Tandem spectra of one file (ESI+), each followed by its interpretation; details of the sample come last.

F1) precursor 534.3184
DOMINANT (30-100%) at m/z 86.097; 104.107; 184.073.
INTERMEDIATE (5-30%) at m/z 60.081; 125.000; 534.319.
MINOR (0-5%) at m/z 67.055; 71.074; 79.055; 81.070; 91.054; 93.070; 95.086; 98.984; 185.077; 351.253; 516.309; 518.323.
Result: Likely the lipid PC 18:2 (C26H48NO8P, [M+H]+). Confidence 0.86. Observed at 165 s.

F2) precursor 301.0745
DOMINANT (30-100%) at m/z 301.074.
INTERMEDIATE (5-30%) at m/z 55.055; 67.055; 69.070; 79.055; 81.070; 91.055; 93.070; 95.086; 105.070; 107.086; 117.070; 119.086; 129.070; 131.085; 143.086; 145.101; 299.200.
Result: Tentative composition C18H15NaOP+. Another ion of the same compound would help confirm this. Observed at 164 s.

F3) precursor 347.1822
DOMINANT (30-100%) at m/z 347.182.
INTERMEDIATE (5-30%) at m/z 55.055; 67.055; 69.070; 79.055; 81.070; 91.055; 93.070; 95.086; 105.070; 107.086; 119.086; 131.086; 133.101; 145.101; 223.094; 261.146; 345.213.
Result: Tentative composition C18H28NaO5+. Confidence 0.55. Observed at 163 s.

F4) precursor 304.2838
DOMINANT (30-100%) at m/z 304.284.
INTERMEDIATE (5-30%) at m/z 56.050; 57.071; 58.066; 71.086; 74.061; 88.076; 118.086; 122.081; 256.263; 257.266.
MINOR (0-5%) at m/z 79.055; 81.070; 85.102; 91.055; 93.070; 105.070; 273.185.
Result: [M+H]+ of C17H37NO3; a weak lead is N,N-bis(2-hydroxyethyl)tridecan-1-amine oxide, CCCCCCCCCCCCC[N+]([O-])(CCO)CCO or something close to it. Confidence 0.59. Observed at 164 s.
Ranked candidates for C17H37NO3 [M+H]+: N,N-bis(2-hydroxyethyl)tridecan-1-amine oxide, CCCCCCCCCCCCC[N+]([O-])(CCO)CCO, p=0.59; other, p=0.41

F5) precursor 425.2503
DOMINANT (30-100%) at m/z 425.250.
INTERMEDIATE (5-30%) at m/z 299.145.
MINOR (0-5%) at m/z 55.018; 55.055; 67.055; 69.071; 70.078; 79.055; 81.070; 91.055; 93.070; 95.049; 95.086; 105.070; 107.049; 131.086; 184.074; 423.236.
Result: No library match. No confident formula. Fragments with one fitting formula: 91.055 C7H7+, 81.070 C6H9+, 79.055 C6H7+, 67.055 C5H7+, 55.055 C4H7+. Observed at 163 s.

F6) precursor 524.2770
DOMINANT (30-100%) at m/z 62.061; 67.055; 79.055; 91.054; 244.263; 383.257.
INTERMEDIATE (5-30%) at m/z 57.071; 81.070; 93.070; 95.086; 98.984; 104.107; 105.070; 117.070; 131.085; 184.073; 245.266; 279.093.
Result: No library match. Candidate ion formulas, none certain: C27H43NO7P+, score 0.70. Top candidate: [M+H]+ of C27H42NO7P. Fragments with one fitting formula: 93.070 C7H9+, 91.054 C7H7+, 79.055 C6H7+, 67.055 C5H7+, 62.061 C2H8NO+. Observed at 163 s.

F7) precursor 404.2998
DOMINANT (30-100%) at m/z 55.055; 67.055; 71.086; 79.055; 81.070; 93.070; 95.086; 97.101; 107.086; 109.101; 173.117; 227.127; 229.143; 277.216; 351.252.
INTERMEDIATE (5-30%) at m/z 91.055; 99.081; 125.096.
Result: C21H42NO6+; most likely C21H38O6 as [M+NH4]+. No structure assigned. Confidence 0.96. Observed at 164 s.

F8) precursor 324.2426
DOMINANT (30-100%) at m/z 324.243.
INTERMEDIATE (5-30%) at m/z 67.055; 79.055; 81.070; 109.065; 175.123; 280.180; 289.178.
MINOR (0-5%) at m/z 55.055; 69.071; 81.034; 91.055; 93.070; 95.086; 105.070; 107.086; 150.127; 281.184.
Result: Tentative composition C21H30N3+. Confidence 0.84. Observed at 164 s.

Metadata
Sample origin: Mus musculus
Mass spectrometer: Q Exactive Plus
Strain: C3H/HeJ
Method: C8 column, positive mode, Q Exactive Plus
Treatment: uninfected, no treatment
Health: healthy
Time: 17 days after infection
Material: oesophagus
Study: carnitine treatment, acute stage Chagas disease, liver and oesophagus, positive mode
